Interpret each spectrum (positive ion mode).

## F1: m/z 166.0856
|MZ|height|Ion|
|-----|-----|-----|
|56.9643|0.04||
|67.0537|0.03||
|69.9823|0.05||
|71.9513|0.06||
|79.0536|0.04|C6H7+ (loss of C3H5NO2)|
|87.9929|0.07||
|93.0690|0.04|C7H9+ (loss of C2H3NO2)|
|101.9490|0.43||
|103.0534|0.16|C8H7+ (loss of CH5NO2)|
|106.0034|0.09||
|108.0433|0.04||
|119.9596|0.19||
|120.0189|0.07||
|120.0799|1.00|C8H10N+ (loss of CH2O2)|
|137.9700|0.09||
|166.0854|0.08|C9H12NO2+ precursor|
What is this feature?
[M+H]+ of C9H11NO2; best candidate, uncertain: Phenylalanine, NC(Cc1ccccc1)C(=O)O. Estimated probability 0.60. It comes off at 6.2 min.
Candidates for C9H11NO2 [M+H]+, with the chance of each: 60% Phenylalanine, NC(Cc1ccccc1)C(=O)O; 40% other

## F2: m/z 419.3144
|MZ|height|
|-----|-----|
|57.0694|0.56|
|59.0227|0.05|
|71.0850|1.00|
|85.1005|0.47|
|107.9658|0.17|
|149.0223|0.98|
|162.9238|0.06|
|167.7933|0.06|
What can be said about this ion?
Candidate ion formulas, none certain: C26H43O4+, score 0.76. Top candidate: [M+H]+ of C26H42O4. Assuming C26H43O4+: assigned ions: 149.0223 C8H5O3+, 85.1005 C6H13+, 71.0850 C5H11+, 57.0694 C4H9+. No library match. It comes off at 6.2 min.

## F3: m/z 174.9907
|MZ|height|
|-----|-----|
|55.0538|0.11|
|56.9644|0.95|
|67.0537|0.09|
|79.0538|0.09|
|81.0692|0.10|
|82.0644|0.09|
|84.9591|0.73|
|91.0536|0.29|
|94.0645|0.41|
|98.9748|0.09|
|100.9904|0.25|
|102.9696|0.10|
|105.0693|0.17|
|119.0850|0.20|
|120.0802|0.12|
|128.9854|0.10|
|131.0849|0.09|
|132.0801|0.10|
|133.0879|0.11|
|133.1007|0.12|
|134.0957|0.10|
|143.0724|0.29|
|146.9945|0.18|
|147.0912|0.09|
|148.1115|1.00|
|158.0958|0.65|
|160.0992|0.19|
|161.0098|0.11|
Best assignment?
Precursor loses CO to 146.9945, C2H2O3 to 100.9904. No confident formula. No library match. It comes off at 6.2 min.

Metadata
Source: Homo sapiens
Acquired on: Orbitrap Fusion Lumos
Study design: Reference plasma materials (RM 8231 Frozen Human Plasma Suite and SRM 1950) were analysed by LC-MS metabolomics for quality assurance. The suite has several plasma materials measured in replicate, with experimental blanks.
Run details: method: C18 HSS T3, positive mode; group: suite 1 material B; material: plasma (NIST RM 8231 suite); extract: cold ethanol protein precipitation
Study: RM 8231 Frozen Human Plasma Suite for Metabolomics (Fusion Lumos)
